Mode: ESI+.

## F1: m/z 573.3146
127.107,17 155.100,16 169.127,23 197.121,15
217.145,13 413.235,14 459.239,16 [C22H31N6O5+ loss of C5H10N2O] 476.265,13 [C22H34N7O5+ loss of C5H7NO]
556.287,25 [C27H38N7O6+ loss of NH3] 573.317,100 [C27H41N8O6+ precursor]
Annotation: Ion C27H41N8O6+, likely [M+H]+ of C27H40N8O6; structure open. A better scan would help confirm this. Confidence 0.71. tR 168 s.
Chance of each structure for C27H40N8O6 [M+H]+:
  NC(N)=NCCCC(N)C(=O)NCC(=O)N1CCCC1C(=O)NC(Cc1ccccc1)C(=O)N1CCCC1C(=O)O (0.17)
  other (0.83)

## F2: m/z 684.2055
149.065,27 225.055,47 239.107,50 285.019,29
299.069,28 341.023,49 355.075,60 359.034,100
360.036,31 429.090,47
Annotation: Reads as siloxane background ion. A better scan would help confirm this. Confidence 0.93. tR 758 s.

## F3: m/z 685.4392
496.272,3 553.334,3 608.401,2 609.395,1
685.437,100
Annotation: Ion formula probably C42H63NaO4P+. This ion alone may not settle the call. tR 740 s.

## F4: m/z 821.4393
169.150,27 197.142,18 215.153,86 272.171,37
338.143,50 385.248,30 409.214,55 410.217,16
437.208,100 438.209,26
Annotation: Ion C38H61N8O12+, likely [M+H]+ of C38H60N8O12; structure open. A better scan would help confirm this. Confidence 0.79. tR 209 s.
Chance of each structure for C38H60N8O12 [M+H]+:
  CC(C)CC(NC(=O)C(NC(=O)C1CCCN1C(=O)C(CCC(=O)O)NC(=O)C1CCC(=O)N1)C(C)C)C(=O)NCC(=O)N1CCCC1C(=O)NC(C(=O)O)C(C)C (in silico) (0.14)
  other (0.86)

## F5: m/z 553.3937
263.211,6 312.181,3 313.189,100 [C17H29O3S+] 314.193,18
315.189,5 553.388,14 [C30H58NaO5S+ precursor]
Annotation: Ion formula probably C30H58NaO5S+. A better scan would help confirm this. Confidence 0.68. tR 686 s.
Chance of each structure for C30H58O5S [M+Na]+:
  Didodecyl 3,3'-sulphinylbispropionate, CCCCCCCCCCCCOC(=O)CC[S+]([O-])CCC(=O)OCCCCCCCCCCCC (0.24)
  other (0.76)

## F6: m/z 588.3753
120.102,20 [C5H14NO2+] 183.165,27 211.158,47 217.147,57
231.183,18 [C10H23N4O2+] 245.140,100 246.143,11 324.236,24 [C22H30NO+]
358.219,40 441.310,11
Annotation: [M+H]+ of C31H49N5O6; a weak lead is CCC(C)C(NC(=O)C1CCCN1C(=O)C(N)Cc1ccccc1)C(=O)NC(CC(C)C)C(=O)NC(C(=O)O)C(C)C or something close to it. A better scan would help confirm this. Confidence 0.51. tR 238 s.
Chance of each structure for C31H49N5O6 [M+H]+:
  CCC(C)C(NC(=O)C(NC(=O)C1CCCN1C(=O)C(N)Cc1ccccc1)C(C)CC)C(=O)NC(C(=O)O)C(C)C (0.12)
  CCC(C)C(NC(=O)C1CCCN1C(=O)C(N)Cc1ccccc1)C(=O)NC(CC(C)C)C(=O)NC(C(=O)O)C(C)C (0.03)
  other (0.85)

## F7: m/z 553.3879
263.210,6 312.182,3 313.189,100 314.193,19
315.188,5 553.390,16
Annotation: Ion formula probably C30H58NaO5S+. A better scan would help confirm this. Some main peaks are unassigned, so the spectrum may be mixed. tR 685 s.

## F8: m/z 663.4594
327.086,6 383.144,23 [C22H24O4P+] 439.206,38 [C26H32O4P+] 440.214,10
495.266,100 [C30H40O4P+ loss of C12H24] 496.272,26 551.328,54 [C34H48O4P+ loss of C8H16] 552.333,18
607.395,16 [C38H56O4P+ loss of C4H8] 608.397,6
Annotation: Likely Tris(2,4-di-tert-butylphenyl)phosphate, CC(C)(C)c1ccc(OP(=O)(Oc2ccc(C(C)(C)C)cc2C(C)(C)C)Oc2ccc(C(C)(C)C)cc2C(C)(C)C)c(C(C)(C)C)c1 (C42H63O4P, [M+H]+). Confidence 0.84. tR 738 s.
Chance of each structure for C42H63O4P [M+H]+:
  Tris(2,4-di-tert-butylphenyl)phosphate, CC(C)(C)c1ccc(OP(=O)(Oc2ccc(C(C)(C)C)cc2C(C)(C)C)Oc2ccc(C(C)(C)C)cc2C(C)(C)C)c(C(C)(C)C)c1 (0.84)
  other (0.16)

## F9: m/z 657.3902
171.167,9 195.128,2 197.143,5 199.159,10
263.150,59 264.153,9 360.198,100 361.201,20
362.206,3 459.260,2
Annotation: [M+H]+ of C34H52N6O7; probably CC(C)C(N)C(=O)NC(C(=O)NC(C(=O)N1CCCC1C(=O)N1CCCC1C(=O)NC(Cc1ccccc1)C(=O)O)C(C)C)C(C)C or a near isomer. Confidence 0.76. tR 218 s.
Chance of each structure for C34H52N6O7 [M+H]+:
  CC(C)C(N)C(=O)NC(C(=O)NC(C(=O)N1CCCC1C(=O)N1CCCC1C(=O)NC(Cc1ccccc1)C(=O)O)C(C)C)C(C)C (0.76)
  other (0.24)

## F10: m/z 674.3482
155.101,6 171.094,7 [C11H11N2+] 187.121,17 [C7H15N4O2+] 189.099,9 [C6H13N4O3+]
227.117,6 233.142,11 [C12H17N4O+] 244.142,100 [C9H18N5O3+] 245.139,9
260.133,14 261.137,12
Annotation: Ion C32H48N7O9+, likely [M+H]+ of C32H47N7O9; structure open. A better scan would help confirm this. Confidence 0.79. tR 145 s.
Chance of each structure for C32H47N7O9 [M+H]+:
  CC(N)C(=O)NC(C(=O)N1CCCC1C(=O)NC(Cc1ccc(O)cc1)C(=O)N1CCCC1C(=O)NC(CCC(N)=O)C(=O)O)C(C)C (0.33)
  other (0.67)

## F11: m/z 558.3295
126.073,2 171.164,3 195.128,4 263.150,100
264.153,13 360.197,75 [C19H26N3O4+ loss of C10H18N2O2] 361.203,16
Annotation: [M+H]+ of C29H43N5O6; probably CC(C)C(N)C(=O)NC(C(=O)N1CCCC1C(=O)N1CCCC1C(=O)NC(Cc1ccccc1)C(=O)O)C(C)C or a near isomer. Class: Polypeptides. A better scan would help confirm this. Confidence 0.74. tR 198 s.
Chance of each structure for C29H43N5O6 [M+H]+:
  CC(C)C(N)C(=O)NC(C(=O)N1CCCC1C(=O)N1CCCC1C(=O)NC(Cc1ccccc1)C(=O)O)C(C)C (0.74)
  other (0.26)

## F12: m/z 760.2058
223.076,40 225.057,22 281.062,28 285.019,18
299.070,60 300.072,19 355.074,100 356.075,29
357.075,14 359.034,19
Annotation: Reads as siloxane background ion. A better scan would help confirm this. Confidence 0.93. tR 710 s.

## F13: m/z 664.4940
109.126,5 123.137,6 225.235,5 268.273,12
299.266,15 521.457,75 522.459,34 523.472,100 [C33H63O4+ loss of C2H8NO4P]
524.476,45 525.480,8
Annotation: Ion formula C35H71NO8P+; adduct and structure open. A better scan would help confirm this. Confidence 0.93. tR 635 s.

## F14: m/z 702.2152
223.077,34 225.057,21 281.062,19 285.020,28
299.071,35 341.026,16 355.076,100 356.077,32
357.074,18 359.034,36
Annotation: Reads as siloxane background ion. A better scan would help confirm this. Confidence 0.93. tR 645 s.

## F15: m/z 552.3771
183.165,22 184.169,2 211.159,45 212.162,5
229.167,100 [C10H21N4O2+] 230.169,11 306.229,4 324.239,6
342.245,4 439.297,3
Annotation: Ion C28H50N5O6+, likely [M+H]+ of C28H49N5O6; structure open. A better scan would help confirm this. Confidence 0.86. tR 232 s.
Chance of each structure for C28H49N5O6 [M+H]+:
  CCC(C)C(N)C(=O)N1CCCC1C(=O)NC(C(=O)N1CCCC1C(=O)NC(C(=O)O)C(C)CC)C(C)CC (in silico) (0.13)
  CC(C)CC(N)C(=O)N1CCCC1C(=O)NC(CC(C)C)C(=O)N1CCCC1C(=O)NC(CC(C)C)C(=O)O (0.04)
  other (0.83)

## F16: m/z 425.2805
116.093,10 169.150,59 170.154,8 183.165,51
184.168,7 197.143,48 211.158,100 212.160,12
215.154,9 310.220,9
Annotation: Ion formula probably C21H37N4O5+. A better scan would help confirm this. Confidence 0.70. tR 170 s.
Chance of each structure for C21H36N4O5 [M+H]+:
  CC(C)CC(N)C(=O)N1CCCC1C(=O)NC(C(=O)N1CCCC1C(=O)O)C(C)C (in silico) (0.09)
  CCC(C)C(N)C(=O)N1CCCC1C(=O)NC(C(=O)N1CCCC1C(=O)O)C(C)C (in silico) (0.03)
  other (0.88)

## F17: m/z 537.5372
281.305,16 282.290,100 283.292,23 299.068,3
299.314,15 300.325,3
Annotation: [M+H]+ of C34H68N2O2; a weak lead is N-[2-(hexadecanoylamino)ethyl]hexadecanamide, CCCCCCCCCCCCCCCC(=O)NCCNC(=O)CCCCCCCCCCCCCCC or something close to it. A better scan would help confirm this. Confidence 0.59. tR 700 s.
Chance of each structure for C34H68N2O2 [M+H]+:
  N-[2-(hexadecanoylamino)ethyl]hexadecanamide, CCCCCCCCCCCCCCCC(=O)NCCNC(=O)CCCCCCCCCCCCCCC (0.59)
  other (0.41)

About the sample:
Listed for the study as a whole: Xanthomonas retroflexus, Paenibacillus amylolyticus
Instrument: microTOF LC
Preparation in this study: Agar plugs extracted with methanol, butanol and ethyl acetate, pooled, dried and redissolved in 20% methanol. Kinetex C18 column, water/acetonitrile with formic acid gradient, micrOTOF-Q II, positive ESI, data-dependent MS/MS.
Sample: time: 48 h; medium: 50% tryptic soy agar; extract: pooled methanol, butanol and ethyl acetate
Data set: Two-Species interaction through pH stabilisation
